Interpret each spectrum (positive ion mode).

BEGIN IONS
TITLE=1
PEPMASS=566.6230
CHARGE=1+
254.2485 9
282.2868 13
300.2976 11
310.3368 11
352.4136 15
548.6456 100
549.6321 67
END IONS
Ion formula C38H80NO+; adduct and structure open. This scan alone may not settle the call. It comes off at 69.1 min.

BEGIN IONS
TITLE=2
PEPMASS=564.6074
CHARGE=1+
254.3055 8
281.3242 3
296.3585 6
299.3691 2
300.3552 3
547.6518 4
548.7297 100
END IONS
Ion formula probably C38H78NO+. This scan alone may not settle the call. It comes off at 69.3 min.

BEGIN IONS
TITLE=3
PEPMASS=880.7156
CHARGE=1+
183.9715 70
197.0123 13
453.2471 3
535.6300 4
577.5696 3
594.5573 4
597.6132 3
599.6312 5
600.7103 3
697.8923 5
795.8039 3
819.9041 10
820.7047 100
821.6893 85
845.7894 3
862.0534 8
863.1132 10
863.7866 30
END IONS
Ion formula probably C52H99NO7P+. Some main peaks are unassigned, so the spectrum may be mixed. It comes off at 69.3 min.

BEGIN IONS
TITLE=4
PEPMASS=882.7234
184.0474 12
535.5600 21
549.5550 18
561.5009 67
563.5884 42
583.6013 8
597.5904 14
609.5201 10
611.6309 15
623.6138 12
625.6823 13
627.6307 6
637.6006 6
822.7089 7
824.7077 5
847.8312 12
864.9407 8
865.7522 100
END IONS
Ion formula probably C52H99NO7P+. What was isolated is the M+2 isotope of that ion. It comes off at 69.3 min.

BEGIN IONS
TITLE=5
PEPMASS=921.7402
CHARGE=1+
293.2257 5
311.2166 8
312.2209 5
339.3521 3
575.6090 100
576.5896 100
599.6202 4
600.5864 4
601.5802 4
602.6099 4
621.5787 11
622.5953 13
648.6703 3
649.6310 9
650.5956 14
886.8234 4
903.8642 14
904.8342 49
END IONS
Ion formula probably C54H102N2O7P+. This ion alone may not settle the call. It comes off at 69.3 min.

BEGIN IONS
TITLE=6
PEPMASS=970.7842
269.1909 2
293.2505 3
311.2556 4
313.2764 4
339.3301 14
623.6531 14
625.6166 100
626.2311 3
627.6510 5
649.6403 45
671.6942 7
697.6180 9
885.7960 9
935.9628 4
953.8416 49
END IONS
Ion formula probably C63H104NO6+. Confidence 0.51. It comes off at 69.4 min.

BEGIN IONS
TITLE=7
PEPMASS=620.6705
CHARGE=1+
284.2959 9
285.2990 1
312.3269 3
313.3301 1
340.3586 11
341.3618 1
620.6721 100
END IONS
Ion formula probably C42H86NO+. Confidence 0.67. It comes off at 69.4 min.
Possible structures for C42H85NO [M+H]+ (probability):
N-icosyldocosanamide, CCCCCCCCCCCCCCCCCCCCCC(=O)NCCCCCCCCCCCCCCCCCCCC 0.30
N-docosylicosanamide, CCCCCCCCCCCCCCCCCCCCCCNC(=O)CCCCCCCCCCCCCCCCCCC 0.12
N-tetracosyloctadecanamide, CCCCCCCCCCCCCCCCCCCCCCCCNC(=O)CCCCCCCCCCCCCCCCC 0.06
not listed 0.52
Peaks:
284.2959 C18H38NO+
312.3269 C20H42NO+
340.3586 C22H46NO+
620.6721 precursor

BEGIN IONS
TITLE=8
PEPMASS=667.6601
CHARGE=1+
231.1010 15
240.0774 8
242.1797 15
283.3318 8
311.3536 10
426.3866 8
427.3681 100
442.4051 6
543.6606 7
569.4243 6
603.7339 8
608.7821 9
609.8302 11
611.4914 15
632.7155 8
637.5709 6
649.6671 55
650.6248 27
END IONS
Ion formula probably C43H87O4+. This scan alone may not settle the call. It comes off at 69.5 min.

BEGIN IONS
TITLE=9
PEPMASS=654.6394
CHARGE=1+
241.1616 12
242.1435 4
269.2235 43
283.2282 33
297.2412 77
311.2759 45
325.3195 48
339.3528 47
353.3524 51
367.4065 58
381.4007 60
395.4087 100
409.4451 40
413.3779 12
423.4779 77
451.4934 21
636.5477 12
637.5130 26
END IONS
Ion formula probably C41H84NO4+. It comes off at 69.5 min.

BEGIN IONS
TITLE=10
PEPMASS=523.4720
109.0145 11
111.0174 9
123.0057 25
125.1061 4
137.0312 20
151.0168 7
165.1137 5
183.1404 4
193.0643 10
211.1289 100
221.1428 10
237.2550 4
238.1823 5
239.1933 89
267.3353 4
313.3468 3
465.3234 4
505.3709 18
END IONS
Ion formula C33H63O4+; adduct and structure open. This scan alone may not settle the call. It comes off at 69.6 min.

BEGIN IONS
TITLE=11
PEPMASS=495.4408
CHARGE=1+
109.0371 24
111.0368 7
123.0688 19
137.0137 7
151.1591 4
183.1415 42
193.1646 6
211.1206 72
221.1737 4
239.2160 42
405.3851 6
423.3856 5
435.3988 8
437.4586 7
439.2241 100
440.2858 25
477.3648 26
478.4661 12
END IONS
Ion formula C31H59O4+; adduct and structure open. This scan alone may not settle the call. It comes off at 69.7 min.

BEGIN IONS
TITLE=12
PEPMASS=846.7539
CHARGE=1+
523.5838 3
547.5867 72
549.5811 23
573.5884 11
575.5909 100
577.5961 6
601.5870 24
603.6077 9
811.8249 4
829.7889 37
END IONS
Ion formula probably C53H100NO6+. This scan alone may not settle the call. Some main peaks are unassigned, so the spectrum may be mixed. It comes off at 69.7 min.

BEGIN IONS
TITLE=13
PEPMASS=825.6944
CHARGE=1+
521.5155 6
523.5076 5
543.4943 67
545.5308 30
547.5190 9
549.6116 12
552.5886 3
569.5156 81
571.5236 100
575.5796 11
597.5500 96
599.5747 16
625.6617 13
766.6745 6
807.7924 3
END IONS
Ion formula probably C51H94NaO6+. This scan alone may not settle the call. It comes off at 69.7 min.

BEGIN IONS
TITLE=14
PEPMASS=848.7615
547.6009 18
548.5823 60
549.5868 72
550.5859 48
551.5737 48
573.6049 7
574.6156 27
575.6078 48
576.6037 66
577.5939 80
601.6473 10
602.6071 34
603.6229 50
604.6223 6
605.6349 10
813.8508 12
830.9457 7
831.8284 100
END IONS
Ion formula C53H100NO6+; adduct and structure open. What was isolated is the M+2 isotope of that ion. It comes off at 69.8 min.

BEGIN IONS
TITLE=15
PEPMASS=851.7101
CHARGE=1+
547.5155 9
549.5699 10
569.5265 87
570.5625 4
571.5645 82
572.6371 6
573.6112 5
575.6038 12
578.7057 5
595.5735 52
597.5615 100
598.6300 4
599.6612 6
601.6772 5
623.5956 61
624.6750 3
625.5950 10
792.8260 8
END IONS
Ion C53H96NaO6+, likely [M+Na]+ of C53H96O6; structure open. Class: Glycerolipids. This scan alone may not settle the call. Confidence 0.80. It comes off at 69.8 min.
Peaks:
569.5265 C37H70NaO2+
571.5645 C36H75O4+
623.5956 C40H79O4+
625.5950 C43H77O2+

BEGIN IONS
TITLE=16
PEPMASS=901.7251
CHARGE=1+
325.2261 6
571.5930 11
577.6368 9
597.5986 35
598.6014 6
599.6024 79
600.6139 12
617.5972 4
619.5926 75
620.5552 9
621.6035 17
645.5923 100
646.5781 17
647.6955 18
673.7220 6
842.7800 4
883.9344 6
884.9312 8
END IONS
Ion formula C57H98NaO6+; adduct and structure open. This scan alone may not settle the call. It comes off at 69.9 min.

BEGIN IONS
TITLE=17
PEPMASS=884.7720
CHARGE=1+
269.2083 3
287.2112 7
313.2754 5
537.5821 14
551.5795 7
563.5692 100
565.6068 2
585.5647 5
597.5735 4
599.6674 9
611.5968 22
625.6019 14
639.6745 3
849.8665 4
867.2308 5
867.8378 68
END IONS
Ion formula probably C56H102NO6+. Some main peaks are unassigned, so the spectrum may be mixed. It comes off at 70.1 min.

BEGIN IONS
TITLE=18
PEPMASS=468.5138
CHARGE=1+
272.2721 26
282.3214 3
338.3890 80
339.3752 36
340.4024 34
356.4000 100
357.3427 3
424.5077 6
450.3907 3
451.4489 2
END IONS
Ion formula C31H66NO+; adduct and structure open. This scan alone may not settle the call. It comes off at 70.1 min.

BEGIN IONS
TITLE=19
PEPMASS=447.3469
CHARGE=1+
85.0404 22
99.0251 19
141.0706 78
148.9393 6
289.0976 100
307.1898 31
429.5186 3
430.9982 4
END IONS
Ion formula probably C28H47O4+. Some main peaks are unassigned, so the spectrum may be mixed. It comes off at 70.2 min.

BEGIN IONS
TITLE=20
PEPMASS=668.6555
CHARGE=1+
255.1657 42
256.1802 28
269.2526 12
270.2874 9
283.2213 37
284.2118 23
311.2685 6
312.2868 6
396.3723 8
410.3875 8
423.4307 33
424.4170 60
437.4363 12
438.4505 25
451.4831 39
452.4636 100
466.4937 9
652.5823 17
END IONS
Ion formula probably C42H86NO4+. It comes off at 70.2 min.

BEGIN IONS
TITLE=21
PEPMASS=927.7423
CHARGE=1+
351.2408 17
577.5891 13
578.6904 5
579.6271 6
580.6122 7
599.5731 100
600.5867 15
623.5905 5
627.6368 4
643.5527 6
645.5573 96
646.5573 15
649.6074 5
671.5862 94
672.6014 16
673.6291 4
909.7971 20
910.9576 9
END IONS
Ion formula probably C59H100NaO6+. It comes off at 70.2 min.
Peaks:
599.5731 C39H76NaO2+
600.5867 C41H76O2+•
645.5573 C43H74NaO2+

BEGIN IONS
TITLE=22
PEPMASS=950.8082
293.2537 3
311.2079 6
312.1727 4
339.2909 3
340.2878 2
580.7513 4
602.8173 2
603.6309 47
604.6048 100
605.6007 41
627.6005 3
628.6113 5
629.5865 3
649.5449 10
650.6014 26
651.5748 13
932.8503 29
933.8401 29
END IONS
Ion formula probably C61H106NO6+. Class: Glycerolipids. What was isolated is the M+2 isotope of that ion. Confidence 0.88. It comes off at 70.2 min.

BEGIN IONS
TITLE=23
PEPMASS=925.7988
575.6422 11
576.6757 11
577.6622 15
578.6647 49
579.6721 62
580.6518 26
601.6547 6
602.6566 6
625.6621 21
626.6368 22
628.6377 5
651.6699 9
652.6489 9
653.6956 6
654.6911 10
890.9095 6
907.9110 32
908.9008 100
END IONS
Ion formula probably C58H105N2O6+. This ion alone may not settle the call. It comes off at 70.2 min.

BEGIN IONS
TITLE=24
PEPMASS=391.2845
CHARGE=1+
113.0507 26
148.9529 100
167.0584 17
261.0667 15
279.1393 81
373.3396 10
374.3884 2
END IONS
Ion formula probably C24H39O4+. This scan alone may not settle the call. Some main peaks are unassigned, so the spectrum may be mixed. It comes off at 70.4 min.

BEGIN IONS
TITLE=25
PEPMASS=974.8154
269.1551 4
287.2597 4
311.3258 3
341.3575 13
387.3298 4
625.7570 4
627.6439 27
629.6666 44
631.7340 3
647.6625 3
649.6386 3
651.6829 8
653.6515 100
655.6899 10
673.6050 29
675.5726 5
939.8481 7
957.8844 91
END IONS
Ion formula probably C63H108NO6+. It comes off at 70.4 min.

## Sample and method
Organism or sample type: Homo sapiens
Instrument: LTQ Orbitrap Velos
Preparation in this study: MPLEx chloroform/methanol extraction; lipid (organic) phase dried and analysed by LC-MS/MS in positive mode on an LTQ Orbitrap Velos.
This injection: material: Calu-3 2B4 cells; time: 24 hours; treatment: MERS-CoV delta16 mutant infection; method: lipidomics, positive mode
Study: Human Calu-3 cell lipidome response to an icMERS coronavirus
